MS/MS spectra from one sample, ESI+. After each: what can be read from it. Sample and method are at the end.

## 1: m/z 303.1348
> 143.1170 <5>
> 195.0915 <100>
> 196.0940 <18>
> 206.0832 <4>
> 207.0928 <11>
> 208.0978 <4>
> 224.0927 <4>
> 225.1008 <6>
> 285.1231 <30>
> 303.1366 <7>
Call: [M+H]+ of C16H18N2O4; best candidate, uncertain: Aspergillspin B, OCC(O)C(O)CC(O)c1nccc2c1[nH]c1ccccc12. Class: Harmala alkaloids. (p = 0.63). Retention 166 s.
Assigned peaks: 195.0915 C13H11N2+ loss of C3H8O4 | 224.0927 C11H14NO4+ loss of C5H5N | 285.1231 C16H17N2O3+ loss of H2O | 303.1366 C16H19N2O4+ (precursor)
Structure candidates for C16H18N2O4 [M+H]+, most likely first: Aspergillspin B, OCC(O)C(O)CC(O)c1nccc2c1[nH]c1ccccc12, p=63% | something else, p=37%

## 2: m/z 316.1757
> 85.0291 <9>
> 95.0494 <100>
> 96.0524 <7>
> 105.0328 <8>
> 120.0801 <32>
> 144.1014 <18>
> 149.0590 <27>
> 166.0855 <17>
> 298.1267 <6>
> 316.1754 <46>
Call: Tentative composition C15H26NO6+. This spectrum alone may not be enough to confirm it. (p = 0.76). Retention 34 s.
Assigned peaks: 85.0291 C4H5O2+ | 95.0494 C6H7O+ | 105.0328 C7H5O+ | 120.0801 C8H10N+ loss of C7H16O6 | 144.1014 C7H14NO2+ loss of C8H12O4 | 149.0590 C9H9O2+ loss of C6H17NO4 | 166.0855 C9H12NO2+ loss of C6H14O4 | 316.1754 C15H26NO6+ (precursor)

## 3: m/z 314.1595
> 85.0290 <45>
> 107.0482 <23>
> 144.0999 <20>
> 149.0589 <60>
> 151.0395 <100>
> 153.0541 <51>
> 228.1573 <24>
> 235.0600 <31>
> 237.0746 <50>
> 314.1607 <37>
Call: Tentative composition C15H24NO6+. (p = 0.80). Retention 67 s.
Assigned peaks: 85.0290 C4H5O2+ | 107.0482 C7H7O+ | 149.0589 C9H9O2+ loss of C6H15NO4 | 151.0395 C8H7O3+ loss of C7H17NO3 | 153.0541 C8H9O3+ loss of C7H15NO3 | 237.0746 C12H13O5+ loss of C3H11NO | 314.1607 C15H24NO6+ (precursor)

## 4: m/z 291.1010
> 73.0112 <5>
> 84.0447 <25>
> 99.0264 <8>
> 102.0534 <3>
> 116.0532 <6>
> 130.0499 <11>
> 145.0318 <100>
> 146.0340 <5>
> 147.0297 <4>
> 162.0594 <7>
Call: [M+H]+ of C11H18N2O5S; best candidate, uncertain: CC=CSCC(NC(=O)CCC(N)C(=O)O)C(=O)O. (p = 0.64). Retention 61 s.
Assigned peaks: 73.0112 C3H5S+ | 84.0447 C4H6NO+ | 99.0264 C5H7S+ loss of C6H12N2O5 | 116.0532 C5H10NS+ loss of C6H9NO5 | 130.0499 C5H8NO3+ loss of C6H11NO2S | 145.0318 C6H9O2S+ loss of C5H10N2O3
Structure candidates for C11H18N2O5S [M+H]+, most likely first: CC=CSCC(NC(=O)CCC(N)C(=O)O)C(=O)O, p=64% | something else, p=36%

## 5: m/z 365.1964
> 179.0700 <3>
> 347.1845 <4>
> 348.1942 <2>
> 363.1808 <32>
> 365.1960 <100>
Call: Tentative composition C20H29O6+. Retention 284 s.

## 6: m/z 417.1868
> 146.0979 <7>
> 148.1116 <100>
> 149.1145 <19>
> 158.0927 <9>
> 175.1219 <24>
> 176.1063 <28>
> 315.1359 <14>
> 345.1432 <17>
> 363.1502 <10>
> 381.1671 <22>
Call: Tentative composition C18H29N2O9+. This ion alone may not settle the call. (p = 0.50). Retention 47 s.
Assigned peaks: 148.1116 C10H14N+ | 176.1063 C11H14NO+ | 345.1432 C18H21N2O5+ loss of H8O4 | 381.1671 C18H25N2O7+ loss of 2 H2O

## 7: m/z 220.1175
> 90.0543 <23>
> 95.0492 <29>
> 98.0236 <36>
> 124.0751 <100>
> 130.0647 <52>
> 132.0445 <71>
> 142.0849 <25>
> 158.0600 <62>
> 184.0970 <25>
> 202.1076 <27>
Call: [M+H]+ of C9H17NO5, probably pantothenic acid, CC(C)(CO)C(O)C(=O)NCCC(=O)O. Class: Organooxygen compounds. (p = 0.81). Retention 35 s.
Assigned peaks: 90.0543 C3H8NO2+ loss of C6H10O3 | 95.0492 C6H7O+ loss of C3H11NO4 | 98.0236 C4H4NO2+ loss of C5H14O3 | 124.0751 C7H10NO+ loss of C2H8O4 | 130.0647 C9H8N+ loss of H10O5 | 132.0445 C8H6NO+ loss of CH12O4 | 184.0970 C9H14NO3+ loss of 2 H2O | 202.1076 C9H16NO4+ loss of H2O
Structure candidates for C9H17NO5 [M+H]+, most likely first: pantothenic acid, CC(C)(CO)C(O)C(=O)NCCC(=O)O, p=81% | 3-[(3,5-dihydroxy-3-methylpentanoyl)amino]propanoic acid, CC(O)(CCO)CC(=O)NCCC(=O)O, p=3% | something else, p=16%

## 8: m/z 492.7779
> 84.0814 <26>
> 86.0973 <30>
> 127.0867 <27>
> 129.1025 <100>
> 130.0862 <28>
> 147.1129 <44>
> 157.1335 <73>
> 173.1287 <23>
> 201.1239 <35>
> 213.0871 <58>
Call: Small ions: 173.1287 C8H17N2O2+, 157.1335 C8H17N2O+, 147.1129 C6H15N2O2+, 130.0862 C6H12NO2+, 129.1025 C6H13N2O+, 127.0867 C6H11N2O+, 84.0814 C5H10N+. Possible markers: 84.0814 (lysine or pipecolate immonium). Retention 207 s.

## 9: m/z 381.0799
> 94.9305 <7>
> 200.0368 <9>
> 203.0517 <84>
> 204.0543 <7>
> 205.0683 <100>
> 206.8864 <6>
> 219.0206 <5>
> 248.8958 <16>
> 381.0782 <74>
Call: Tentative composition C15H18NaO10+. Retention 16 s.

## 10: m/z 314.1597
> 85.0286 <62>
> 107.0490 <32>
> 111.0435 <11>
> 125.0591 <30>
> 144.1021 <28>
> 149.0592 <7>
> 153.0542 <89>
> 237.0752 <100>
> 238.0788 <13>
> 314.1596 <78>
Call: Likely formula C15H23NO6 ([M+H]+, ion C15H24NO6+). Class: Fatty Acyls. (p = 0.85). Retention 52 s.
Assigned peaks: 85.0286 C4H5O2+ | 107.0490 C7H7O+ | 111.0435 C6H7O2+ | 125.0591 C7H9O2+ loss of C8H15NO4 | 144.1021 C7H14NO2+ loss of C8H10O4 | 149.0592 C9H9O2+ loss of C6H15NO4 | 153.0542 C8H9O3+ loss of C7H15NO3 | 237.0752 C12H13O5+ loss of C3H11NO | 314.1596 C15H24NO6+ (precursor)

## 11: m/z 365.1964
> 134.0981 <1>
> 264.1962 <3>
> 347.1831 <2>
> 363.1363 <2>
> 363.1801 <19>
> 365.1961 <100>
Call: Tentative composition C20H29O6+. This ion alone may not settle the call. Retention 261 s.

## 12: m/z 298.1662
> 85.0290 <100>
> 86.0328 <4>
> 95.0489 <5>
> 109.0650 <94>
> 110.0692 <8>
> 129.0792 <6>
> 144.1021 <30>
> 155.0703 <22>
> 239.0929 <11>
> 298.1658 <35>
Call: Precursor loses C3H9N to 239.0929. Small ions: 155.0703 C8H11O3+, 144.1021 C7H14NO2+, 109.0650 C7H9O+, 95.0489 C6H7O+, 85.0290 C4H5O2+. Formula candidates: C15H24NO5+, score 0.25. Retention 217 s.

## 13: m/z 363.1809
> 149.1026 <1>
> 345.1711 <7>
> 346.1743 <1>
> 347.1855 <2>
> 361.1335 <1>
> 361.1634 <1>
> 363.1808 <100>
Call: Tentative composition C20H27O6+. (p = 0.50). Retention 266 s.
Assigned peaks: 345.1711 C20H25O5+ loss of H2O | 363.1808 C20H27O6+ (precursor)

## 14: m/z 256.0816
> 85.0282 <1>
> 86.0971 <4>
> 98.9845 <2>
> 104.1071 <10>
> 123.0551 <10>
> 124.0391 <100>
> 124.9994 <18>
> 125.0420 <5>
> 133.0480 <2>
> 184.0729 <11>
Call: [M+H]+ of C11H13NO6, probably ribosylnicotinic acid, O=C([O-])c1ccc[n+](C2OC(CO)C(O)C2O)c1. (p = 0.71). Retention 18 s.
Assigned peaks: 124.0391 C6H6NO2+ from *[n+]1cccc(C(=O)[O-])c1 | 184.0729 C9H12O4+•
Structure candidates for C11H13NO6 [M+H]+, most likely first: ribosylnicotinic acid, O=C([O-])c1ccc[n+](C2OC(CO)C(O)C2O)c1, p=71% | O=C([O-])c1ccc[n+](C2OCC(O)C(O)C2O)c1, p=5% | something else, p=24%

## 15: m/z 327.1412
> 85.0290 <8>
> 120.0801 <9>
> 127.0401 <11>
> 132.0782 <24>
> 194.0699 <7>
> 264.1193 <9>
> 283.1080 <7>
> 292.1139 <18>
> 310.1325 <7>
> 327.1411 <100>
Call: Small ions: 120.0801 C8H10N+, 85.0290 C4H5O2+. Possible markers: 120.0801 (phenylalanine immonium). Retention 42 s.

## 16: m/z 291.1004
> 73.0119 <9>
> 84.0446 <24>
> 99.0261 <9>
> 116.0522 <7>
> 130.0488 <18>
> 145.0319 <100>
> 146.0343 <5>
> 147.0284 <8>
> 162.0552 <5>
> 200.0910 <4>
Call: [M+H]+ of C11H18N2O5S; best candidate, uncertain: CC=CSCC(NC(=O)CCC(N)C(=O)O)C(=O)O. (p = 0.64). Retention 60 s.
Assigned peaks: 84.0446 C4H6NO+ | 99.0261 C5H7S+ loss of C6H12N2O5 | 116.0522 C5H10NS+ loss of C6H9NO5 | 145.0319 C6H9O2S+ loss of C5H10N2O3 | 147.0284 C5H7O5+ loss of C6H12N2S | 162.0552 C9H8NO2+ loss of C2H11NO3S
Structure candidates for C11H18N2O5S [M+H]+, most likely first: CC=CSCC(NC(=O)CCC(N)C(=O)O)C(=O)O, p=64% | something else, p=36%

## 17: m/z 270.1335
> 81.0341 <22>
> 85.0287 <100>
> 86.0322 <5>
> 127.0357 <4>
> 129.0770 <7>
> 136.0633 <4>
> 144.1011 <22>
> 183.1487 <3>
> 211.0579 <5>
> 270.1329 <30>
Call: Tentative composition C13H20NO5+. (p = 0.67). Retention 52 s.
Assigned peaks: 81.0341 C5H5O+ loss of C8H15NO4 | 85.0287 C4H5O2+ loss of C9H15NO3 | 144.1011 C7H14NO2+ loss of C6H6O3 | 270.1329 C13H20NO5+ (precursor)
Structure candidates for C13H19NO5 [M+H]+, most likely first: C[N+](C)(C)CC(CC(=O)[O-])OC(=O)Cc1ccco1 (in silico), p=14% | something else, p=86%

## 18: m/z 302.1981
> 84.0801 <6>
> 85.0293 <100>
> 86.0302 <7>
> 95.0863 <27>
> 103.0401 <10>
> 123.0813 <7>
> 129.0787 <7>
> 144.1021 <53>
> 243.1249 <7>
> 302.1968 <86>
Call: Small ions: 144.1021 C7H14NO2+, 84.0801 C5H10N+. Retention 232 s.

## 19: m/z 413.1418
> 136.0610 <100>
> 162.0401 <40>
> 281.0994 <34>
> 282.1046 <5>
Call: [M+H]+ of C15H20N6O8, probably N6-Threonylcarbamoyladenosine, CC(O)C(NC(=O)Nc1ncnc2c1ncn2C1OC(CO)C(O)C1O)C(=O)O. Class: Purine nucleosides. (p = 0.76). Retention 142 s.
Assigned peaks: 281.0994 C10H13N6O4+ from *n1cnc2c(NC(=O)NC(C(=O)O)C(C)O)ncnc21
Structure candidates for C15H20N6O8 [M+H]+, most likely first: N6-Threonylcarbamoyladenosine, CC(O)C(NC(=O)Nc1ncnc2c1ncn2C1OC(CO)C(O)C1O)C(=O)O, p=76% | something else, p=24%

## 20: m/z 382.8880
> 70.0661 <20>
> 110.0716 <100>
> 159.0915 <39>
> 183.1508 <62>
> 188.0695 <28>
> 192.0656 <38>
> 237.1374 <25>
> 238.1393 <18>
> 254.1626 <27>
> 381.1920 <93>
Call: Small ions: 159.0915 C10H11N2+. Possible markers: 159.0915 (tryptophan immonium). Retention 236 s.

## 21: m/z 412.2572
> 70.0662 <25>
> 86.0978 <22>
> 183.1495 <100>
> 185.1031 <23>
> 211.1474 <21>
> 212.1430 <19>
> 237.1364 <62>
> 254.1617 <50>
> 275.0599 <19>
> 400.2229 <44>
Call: No annotation. Retention 225 s.

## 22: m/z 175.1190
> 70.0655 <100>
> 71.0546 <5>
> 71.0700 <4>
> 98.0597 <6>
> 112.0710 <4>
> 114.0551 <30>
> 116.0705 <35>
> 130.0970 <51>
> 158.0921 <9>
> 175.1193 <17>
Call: [M+H]+ of C6H14N4O2, probably Arginine, NC(N)=NCCCC(N)C(=O)O. Class: Carboxylic acids and derivatives. (p = 0.83). Retention 18 s.
Assigned peaks: 70.0655 C4H8N+ loss of C2H7N3O2 | 98.0597 C5H8NO+ loss of CH7N3O | 114.0551 C5H8NO2+ loss of CH7N3 | 116.0705 C5H10NO2+ from *CCCC(N)C(=O)O | 130.0970 C5H12N3O+ loss of CH3NO | 158.0921 C6H12N3O2+ loss of NH3 | 175.1193 C6H15N4O2+ (precursor)
Structure candidates for C6H14N4O2 [M+H]+, most likely first: Arginine, NC(N)=NCCCC(N)C(=O)O, p=83% | something else, p=17%

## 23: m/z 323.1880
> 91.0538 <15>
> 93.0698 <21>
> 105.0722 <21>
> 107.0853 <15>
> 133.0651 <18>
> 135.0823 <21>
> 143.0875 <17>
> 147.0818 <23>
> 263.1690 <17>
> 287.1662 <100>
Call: Precursor loses 2 H2O to 287.1662. Small ions: 107.0853 C8H11+, 93.0698 C7H9+, 91.0538 C7H7+. Possible markers: 91.0538 (benzyl or tropylium). Formula candidates: C15H31O5S+, score 0.10. Retention 267 s.

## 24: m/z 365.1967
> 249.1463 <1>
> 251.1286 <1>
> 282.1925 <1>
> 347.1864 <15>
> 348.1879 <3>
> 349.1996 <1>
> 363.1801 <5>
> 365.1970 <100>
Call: Tentative composition C20H29O6+. This scan alone may not settle the call. (p = 0.86). Retention 279 s.
Assigned peaks: 251.1286 C14H19O4+ loss of C6H10O2 | 347.1864 C20H27O5+ loss of H2O | 365.1970 C20H29O6+ (precursor)

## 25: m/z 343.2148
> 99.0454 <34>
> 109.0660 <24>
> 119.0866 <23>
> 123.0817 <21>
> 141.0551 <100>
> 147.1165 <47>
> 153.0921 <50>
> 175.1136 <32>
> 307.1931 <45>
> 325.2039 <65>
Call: Precursor loses H2O to 325.2039, 2 H2O to 307.1931. Small ions: 147.1165 C11H15+, 141.0551 C7H9O3+. Retention 273 s.

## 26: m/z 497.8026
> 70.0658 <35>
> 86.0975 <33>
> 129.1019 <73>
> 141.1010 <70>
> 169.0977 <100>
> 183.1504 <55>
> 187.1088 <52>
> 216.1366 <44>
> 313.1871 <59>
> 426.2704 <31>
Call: Small ions: 70.0658 C4H8N+. Possible markers: 70.0658 (proline immonium). Retention 210 s.

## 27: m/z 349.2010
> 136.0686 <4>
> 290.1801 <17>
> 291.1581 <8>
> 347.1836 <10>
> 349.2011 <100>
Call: Ion formula C20H29O5+; adduct and structure open. This scan alone may not settle the call. Retention 287 s.

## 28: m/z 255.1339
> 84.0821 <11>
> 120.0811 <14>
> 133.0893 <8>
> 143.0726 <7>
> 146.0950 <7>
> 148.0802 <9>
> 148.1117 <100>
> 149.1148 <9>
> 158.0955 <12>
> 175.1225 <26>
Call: Likely formula C12H18N2O4 ([M+H]+, ion C12H19N2O4+). (p = 0.89). Retention 45 s.
Assigned peaks: 120.0811 C8H10N+ loss of C4H9NO4 | 148.1117 C10H14N+ loss of C2H5NO4 | 158.0955 C11H12N+ loss of CH7NO4 | 175.1225 C11H15N2+ loss of CH4O4
Structure candidates for C12H18N2O4 [M+H]+, most likely first: pyrraline, NC(CCCCn1c(C=O)ccc1CO)C(=O)O, p=30% | something else, p=70%

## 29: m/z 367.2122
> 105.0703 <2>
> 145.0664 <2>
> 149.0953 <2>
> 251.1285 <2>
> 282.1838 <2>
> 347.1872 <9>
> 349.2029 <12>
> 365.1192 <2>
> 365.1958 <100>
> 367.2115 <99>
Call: Formula candidates: C21H27N4O2+, score 0.20. Retention 276 s.

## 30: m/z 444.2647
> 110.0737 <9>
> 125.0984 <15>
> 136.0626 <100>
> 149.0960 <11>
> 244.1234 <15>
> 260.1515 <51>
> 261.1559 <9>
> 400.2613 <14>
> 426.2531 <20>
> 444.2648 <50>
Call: Precursor loses H2O to 426.2531. Small ions: 149.0960 C10H13O+. Retention 278 s.

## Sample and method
Source given for the study: food metagenome
Instrument: maXis
Preparation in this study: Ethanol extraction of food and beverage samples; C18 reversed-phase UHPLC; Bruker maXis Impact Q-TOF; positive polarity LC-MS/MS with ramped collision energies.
Study design: A reference collection of about 3500 food and beverage samples from the Global FoodOmics Project, analysed by untargeted LC-MS/MS to support a food-specific spectral search tool. The runs are not arranged as a controlled experiment with comparison groups.
Method: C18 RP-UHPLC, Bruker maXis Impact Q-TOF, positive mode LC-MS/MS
Material: food and beverage
Extract: ethanol
Dataset: Global Foodomics dataset 3500
Keywords: food
